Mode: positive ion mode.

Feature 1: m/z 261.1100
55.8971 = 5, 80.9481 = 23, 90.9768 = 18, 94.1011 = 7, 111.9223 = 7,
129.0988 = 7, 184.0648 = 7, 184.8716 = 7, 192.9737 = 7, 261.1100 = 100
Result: Composition C13H18NaO4+; not identified further. This ion alone may not settle the call. Eluted at 233 s.

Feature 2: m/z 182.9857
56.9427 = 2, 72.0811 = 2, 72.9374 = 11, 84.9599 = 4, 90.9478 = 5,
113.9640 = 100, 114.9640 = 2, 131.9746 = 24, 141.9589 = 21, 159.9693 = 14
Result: Likely inorganic or metal-containing ion. Eluted at 235 s.

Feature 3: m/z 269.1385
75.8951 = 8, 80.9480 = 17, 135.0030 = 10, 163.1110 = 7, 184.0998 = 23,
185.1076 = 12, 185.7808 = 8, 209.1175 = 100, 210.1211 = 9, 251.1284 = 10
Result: Ion C14H21O5+, likely [M+H]+ of C14H20O5; structure open. Eluted at 236 s.
Peak assignments: 209.1175 C12H17O3+ (loss of C2H4O2); 251.1284 C14H19O4+ (loss of H2O)
Ranked candidates for C14H20O5 [M+H]+: CCCCCc1oc(CCC(=O)O)c(C(=O)O)c1C: 0.51; none of these: 0.49

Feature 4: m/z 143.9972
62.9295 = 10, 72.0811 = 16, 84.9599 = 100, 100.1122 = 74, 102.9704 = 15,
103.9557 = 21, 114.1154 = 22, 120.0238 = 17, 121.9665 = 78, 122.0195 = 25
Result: No annotation. Eluted at 237 s.

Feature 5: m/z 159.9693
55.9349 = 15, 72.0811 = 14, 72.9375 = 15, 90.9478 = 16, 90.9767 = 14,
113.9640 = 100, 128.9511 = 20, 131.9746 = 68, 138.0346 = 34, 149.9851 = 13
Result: Likely inorganic or metal-containing ion. Eluted at 240 s.

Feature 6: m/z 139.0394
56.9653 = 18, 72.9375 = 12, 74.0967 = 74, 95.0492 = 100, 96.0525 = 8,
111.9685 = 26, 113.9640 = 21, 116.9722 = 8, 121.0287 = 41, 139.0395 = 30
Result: Ion C7H7O3+, likely [M+H]+ of C7H6O3; structure open. Eluted at 240 s.

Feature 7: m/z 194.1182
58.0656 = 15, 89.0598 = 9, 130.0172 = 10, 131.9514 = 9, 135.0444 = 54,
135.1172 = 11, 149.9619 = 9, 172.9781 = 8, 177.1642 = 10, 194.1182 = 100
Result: Best ion formula, uncertain: C11H16NO2+. Eluted at 241 s.
Peak assignments: 58.0656 C3H8N+; 135.0444 C8H7O2+ (loss of C3H9N); 135.1172 C10H15+ (loss of CHNO2); 194.1182 precursor
Ranked candidates: (3-carboxyphenyl)methyl-trimethylazanium, C[N+](C)(C)Cc1cccc(C(=O)O)c1 as [M]+: 0.34; (4-carboxyphenyl)methyl-trimethylazanium, C[N+](C)(C)Cc1ccc(C(=O)O)cc1 as [M]+: 0.12; 1,3-Benzodioxolylbutanamine, CCC(N)Cc1ccc2c(c1)OCO2 as [M+H]+: 0.05; none of these: 0.49

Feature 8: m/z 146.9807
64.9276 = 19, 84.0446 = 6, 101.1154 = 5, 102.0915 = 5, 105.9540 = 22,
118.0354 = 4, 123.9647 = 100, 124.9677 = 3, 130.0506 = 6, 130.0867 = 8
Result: Likely inorganic or metal-containing ion. Eluted at 242 s.

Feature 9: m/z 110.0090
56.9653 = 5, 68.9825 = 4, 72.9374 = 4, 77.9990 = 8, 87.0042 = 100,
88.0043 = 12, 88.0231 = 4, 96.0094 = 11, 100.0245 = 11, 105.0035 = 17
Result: Likely magnesium adduct ion: MgC3H4NO2+. Eluted at 245 s.

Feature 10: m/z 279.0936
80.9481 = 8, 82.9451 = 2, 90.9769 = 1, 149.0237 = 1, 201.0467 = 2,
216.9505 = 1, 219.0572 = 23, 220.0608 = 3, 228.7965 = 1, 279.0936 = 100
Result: Best ion formula, uncertain: C18H16OP+. This scan alone may not settle the call. Eluted at 249 s.

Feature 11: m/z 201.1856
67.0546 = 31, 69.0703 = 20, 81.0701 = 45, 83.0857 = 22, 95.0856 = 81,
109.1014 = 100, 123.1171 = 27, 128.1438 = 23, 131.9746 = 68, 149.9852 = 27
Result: Ion C12H25O2+, likely [M+H]+ of C12H24O2; structure open. Eluted at 250 s.
Peak assignments: 67.0546 C5H7+; 69.0703 C5H9+; 81.0701 C6H9+; 83.0857 C6H11+; 95.0856 C7H11+; 109.1014 C8H13+ (loss of C4H12O2); 123.1171 C9H15+ (loss of C3H10O2)
Ranked candidates for C12H24O2 [M+H]+: dodec-6-ene-1,12-diol, OCCCCCC=CCCCCCO: 0.13; none of these: 0.87

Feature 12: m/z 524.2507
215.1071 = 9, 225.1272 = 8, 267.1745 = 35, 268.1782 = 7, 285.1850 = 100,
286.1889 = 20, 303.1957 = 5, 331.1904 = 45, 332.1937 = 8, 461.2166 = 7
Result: Ion C26H38NO10+, likely [M+NH4]+ of C26H34O10; structure open. Eluted at 252 s.
Peak assignments: 215.1071 C14H15O2+; 225.1272 C16H17O+; 267.1745 C19H23O+; 285.1850 C19H25O2+; 303.1957 C19H27O3+; 331.1904 C20H27O4+; 461.2166 C25H33O8+ (loss of CH5NO2)

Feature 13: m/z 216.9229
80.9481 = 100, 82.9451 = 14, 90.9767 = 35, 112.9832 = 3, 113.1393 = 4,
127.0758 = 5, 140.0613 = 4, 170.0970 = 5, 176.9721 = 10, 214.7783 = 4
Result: Likely salt cluster ion: C2O2ClF3Na3+. Eluted at 252 s.

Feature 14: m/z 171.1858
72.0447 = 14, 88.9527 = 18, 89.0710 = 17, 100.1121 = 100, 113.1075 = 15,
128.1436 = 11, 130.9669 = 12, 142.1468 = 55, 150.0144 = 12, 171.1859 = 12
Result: Ion C10H23N2+, likely [M+H]+ of C10H22N2; structure open. Eluted at 253 s.
Peak assignments: 100.1121 C6H14N+ (loss of C4H9N); 113.1075 C6H13N2+ (loss of C4H10); 128.1436 C8H18N+ (loss of C2H5N); 171.1859 precursor
Ranked candidates for C10H22N2 [M+H]+: N,N,N',N'-tetraethylethene-1,2-diamine, CCN(C=CN(CC)CC)CC: 0.17; none of these: 0.83

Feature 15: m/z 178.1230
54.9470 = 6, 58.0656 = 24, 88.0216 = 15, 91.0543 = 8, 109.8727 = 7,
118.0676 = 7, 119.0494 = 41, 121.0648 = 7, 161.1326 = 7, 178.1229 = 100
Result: Composition C11H16NO+; not identified further. This scan alone may not settle the call. Eluted at 255 s.
Peak assignments: 58.0656 C3H8N+; 91.0543 C7H7+ (loss of C4H9NO); 119.0494 C8H7O+ (loss of C3H9N); 121.0648 C8H9O+ (loss of C3H7N); 178.1229 precursor
Ranked candidates for C11H16NO [M]+: (2-formylphenyl)methyl-trimethylazanium, C[N+](C)(C)Cc1ccccc1C=O: 0.17; [(E)-2-(4-hydroxyphenyl)ethenyl]-trimethylazanium, C[N+](C)(C)C=Cc1ccc(O)cc1: 0.08; (3-formylphenyl)methyl-trimethylazanium, C[N+](C)(C)Cc1cccc(C=O)c1: 0.04; trimethyl(phenacyl)azanium, C[N+](C)(C)CC(=O)c1ccccc1: 0.04; none of these: 0.67

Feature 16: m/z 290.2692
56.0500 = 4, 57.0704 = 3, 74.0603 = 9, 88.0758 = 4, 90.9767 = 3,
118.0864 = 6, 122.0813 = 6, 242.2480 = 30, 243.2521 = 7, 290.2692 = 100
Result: [M+H]+ of C16H35NO3; a weak lead is N,N-bis(2-hydroxyethyl)dodecan-1-amine oxide, CCCCCCCCCCCC[N+]([O-])(CCO)CCO or something close to it. Eluted at 257 s.
Peak assignments: 56.0500 C3H6N+; 57.0704 C4H9+; 74.0603 C3H8NO+; 88.0758 C4H10NO+; 118.0864 C5H12NO2+; 122.0813 C4H12NO3+; 242.2480 C15H32NO+ (loss of CH4O2); 290.2692 precursor
Ranked candidates for C16H35NO3 [M+H]+: N,N-bis(2-hydroxyethyl)dodecan-1-amine oxide, CCCCCCCCCCCC[N+]([O-])(CCO)CCO: 0.60; none of these: 0.40

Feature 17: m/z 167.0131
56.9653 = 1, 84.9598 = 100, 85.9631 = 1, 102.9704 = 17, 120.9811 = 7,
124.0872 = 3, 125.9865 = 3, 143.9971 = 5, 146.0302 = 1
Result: Likely inorganic or metal-containing ion. Eluted at 262 s.

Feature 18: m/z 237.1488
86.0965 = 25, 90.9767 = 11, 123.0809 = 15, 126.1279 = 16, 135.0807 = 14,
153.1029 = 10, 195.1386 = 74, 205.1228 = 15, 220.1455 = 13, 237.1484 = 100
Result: Losses from the precursor: CH4O to 205.1228, C2H2O to 195.1386. Fragments with one fitting formula: 135.0807 C9H11O+, 126.1279 C8H16N+, 123.0809 C8H11O+, 86.0965 C5H12N+. Eluted at 262 s.

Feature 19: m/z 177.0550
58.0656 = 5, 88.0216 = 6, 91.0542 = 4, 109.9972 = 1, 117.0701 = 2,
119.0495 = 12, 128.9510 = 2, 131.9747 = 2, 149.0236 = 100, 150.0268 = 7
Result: [M+H-H2O]+ of C10H10O4, probably Monoethyl phthalate, CCOC(=O)c1ccccc1C(=O)O. Eluted at 264 s.
Peak assignments: 91.0542 C7H7+ (loss of C3H2O3); 119.0495 C8H7O+ (loss of C2H2O2); 149.0236 C8H5O3+ (loss of C2H4)
Ranked candidates for C10H10O4 [M+H-H2O]+: Monoethyl phthalate, CCOC(=O)c1ccccc1C(=O)O: 0.75; none of these: 0.25

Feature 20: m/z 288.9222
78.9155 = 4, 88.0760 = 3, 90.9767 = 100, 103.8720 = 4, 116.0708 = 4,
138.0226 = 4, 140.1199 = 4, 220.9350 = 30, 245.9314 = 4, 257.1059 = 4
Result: Likely inorganic or metal-containing ion. Eluted at 265 s.

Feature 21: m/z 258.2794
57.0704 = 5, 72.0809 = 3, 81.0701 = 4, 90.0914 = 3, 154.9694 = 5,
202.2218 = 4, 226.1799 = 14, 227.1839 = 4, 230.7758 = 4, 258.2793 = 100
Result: Best ion formula, uncertain: C16H36NO+. This scan alone may not settle the call. Eluted at 265 s.

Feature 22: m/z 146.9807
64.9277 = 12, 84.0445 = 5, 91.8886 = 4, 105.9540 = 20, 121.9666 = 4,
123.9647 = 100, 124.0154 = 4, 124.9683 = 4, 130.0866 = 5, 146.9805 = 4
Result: Likely inorganic or metal-containing ion. Eluted at 267 s.

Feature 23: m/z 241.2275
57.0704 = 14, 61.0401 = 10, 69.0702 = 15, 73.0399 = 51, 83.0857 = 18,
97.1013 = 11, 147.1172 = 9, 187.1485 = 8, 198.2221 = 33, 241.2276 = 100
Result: Ion C14H29N2O+, likely [M+H]+ of C14H28N2O; structure open. Eluted at 267 s.
Peak assignments: 57.0704 C4H9+; 69.0702 C5H9+; 73.0399 C2H5N2O+; 83.0857 C6H11+; 97.1013 C7H13+; 198.2221 C13H28N+ (loss of HNCO); 241.2276 precursor
Ranked candidates for C14H28N2O [M+H]+: 5,5-dipentyl-1,3-diazinan-2-one, CCCCCC1(CCCCC)CNC(=O)NC1: 0.08; 4-undecylimidazolidin-2-one, CCCCCCCCCCCC1CNC(=O)N1: 0.08; none of these: 0.84

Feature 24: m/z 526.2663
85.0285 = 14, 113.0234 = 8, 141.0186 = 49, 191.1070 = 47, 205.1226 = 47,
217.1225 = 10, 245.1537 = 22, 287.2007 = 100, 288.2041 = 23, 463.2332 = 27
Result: Ion C26H40NO10+, likely [M+NH4]+ of C26H36O10; structure open. Eluted at 268 s.
Peak assignments: 85.0285 C4H5O2+; 113.0234 C5H5O3+; 141.0186 C6H5O4+; 191.1070 C12H15O2+; 205.1226 C13H17O2+; 217.1225 C14H17O2+; 245.1537 C16H21O2+; 287.2007 C19H27O2+; 463.2332 C25H35O8+ (loss of CH5NO2)

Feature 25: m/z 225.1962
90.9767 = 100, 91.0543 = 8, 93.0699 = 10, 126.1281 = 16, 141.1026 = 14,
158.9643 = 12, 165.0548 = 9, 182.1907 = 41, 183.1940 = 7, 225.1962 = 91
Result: Best ion formula, uncertain: C13H25N2O+. The call may need more than this one scan. Eluted at 268 s.

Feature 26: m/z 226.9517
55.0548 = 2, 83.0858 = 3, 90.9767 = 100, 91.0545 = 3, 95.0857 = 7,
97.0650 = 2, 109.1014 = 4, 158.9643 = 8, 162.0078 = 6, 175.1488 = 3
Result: Likely salt cluster ion: C3H3O6Na4+. Eluted at 270 s.

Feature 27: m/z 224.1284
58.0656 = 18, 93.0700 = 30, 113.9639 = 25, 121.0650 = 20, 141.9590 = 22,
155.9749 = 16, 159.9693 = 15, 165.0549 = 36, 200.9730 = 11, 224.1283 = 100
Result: Composition C12H18NO3+; not identified further. Eluted at 272 s.

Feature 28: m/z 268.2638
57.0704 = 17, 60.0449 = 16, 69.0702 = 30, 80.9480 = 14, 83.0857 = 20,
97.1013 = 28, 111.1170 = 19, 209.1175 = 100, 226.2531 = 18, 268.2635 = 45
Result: Best ion formula, uncertain: C17H34NO+. Eluted at 272 s.
Peak assignments: 57.0704 C4H9+; 60.0449 C2H6NO+; 69.0702 C5H9+; 83.0857 C6H11+; 97.1013 C7H13+; 111.1170 C8H15+; 226.2531 C15H32N+ (loss of C2H2O); 268.2635 precursor
Ranked candidates for C17H33NO [M+H]+: N-[(E)-pentadec-2-enyl]acetamide, CCCCCCCCCCCCC=CCNC(C)=O: 0.40; none of these: 0.60

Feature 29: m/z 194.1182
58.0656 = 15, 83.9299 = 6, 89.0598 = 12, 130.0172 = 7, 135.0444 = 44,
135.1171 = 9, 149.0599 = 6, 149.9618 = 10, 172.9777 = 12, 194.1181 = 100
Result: Best ion formula, uncertain: C11H16NO2+. Eluted at 273 s.
Peak assignments: 58.0656 C3H8N+; 135.0444 C8H7O2+ (loss of C3H9N); 135.1171 C10H15+ (loss of CHNO2); 149.0599 C9H9O2+ (loss of C2H7N); 194.1181 precursor
Ranked candidates for C11H16NO2 [M]+: (3-carboxyphenyl)methyl-trimethylazanium, C[N+](C)(C)Cc1cccc(C(=O)O)c1: 0.47; (4-carboxyphenyl)methyl-trimethylazanium, C[N+](C)(C)Cc1ccc(C(=O)O)cc1: 0.05; none of these: 0.48

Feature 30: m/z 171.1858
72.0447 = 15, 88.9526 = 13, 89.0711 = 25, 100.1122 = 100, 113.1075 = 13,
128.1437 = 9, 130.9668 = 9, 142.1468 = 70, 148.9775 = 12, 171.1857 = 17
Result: Ion C10H23N2+, likely [M+H]+ of C10H22N2; structure open. Eluted at 274 s.
Peak assignments: 100.1122 C6H14N+ (loss of C4H9N); 113.1075 C6H13N2+ (loss of C4H10); 128.1437 C8H18N+ (loss of C2H5N); 171.1857 precursor
Ranked candidates for C10H22N2 [M+H]+: N,N,N',N'-tetraethylethene-1,2-diamine, CCN(C=CN(CC)CC)CC: 0.17; none of these: 0.83

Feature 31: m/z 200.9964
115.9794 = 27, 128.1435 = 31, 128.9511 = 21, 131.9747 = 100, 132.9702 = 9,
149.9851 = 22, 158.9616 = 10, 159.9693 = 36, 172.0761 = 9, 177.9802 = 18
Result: Likely inorganic or metal-containing ion. Eluted at 274 s.

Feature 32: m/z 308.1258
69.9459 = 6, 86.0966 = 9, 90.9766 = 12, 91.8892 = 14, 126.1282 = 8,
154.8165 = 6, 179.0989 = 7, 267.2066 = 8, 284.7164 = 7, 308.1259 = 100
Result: Composition C17H19NNaO3+; not identified further. This ion alone may not settle the call. Eluted at 276 s.

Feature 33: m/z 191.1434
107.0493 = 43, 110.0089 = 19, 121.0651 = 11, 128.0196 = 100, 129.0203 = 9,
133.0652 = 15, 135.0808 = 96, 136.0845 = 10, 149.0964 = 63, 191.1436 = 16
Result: Composition C13H19O+; not identified further. This scan alone may not settle the call. Eluted at 278 s.
Peak assignments: 107.0493 C7H7O+ (loss of C6H12); 121.0651 C8H9O+ (loss of C5H10); 133.0652 C9H9O+ (loss of C4H10); 135.0808 C9H11O+ (loss of C4H8); 149.0964 C10H13O+ (loss of C3H6); 191.1436 precursor

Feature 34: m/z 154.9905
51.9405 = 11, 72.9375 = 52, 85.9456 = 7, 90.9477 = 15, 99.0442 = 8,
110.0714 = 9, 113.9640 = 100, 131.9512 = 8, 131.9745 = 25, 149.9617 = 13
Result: Likely inorganic or metal-containing ion. Eluted at 279 s.

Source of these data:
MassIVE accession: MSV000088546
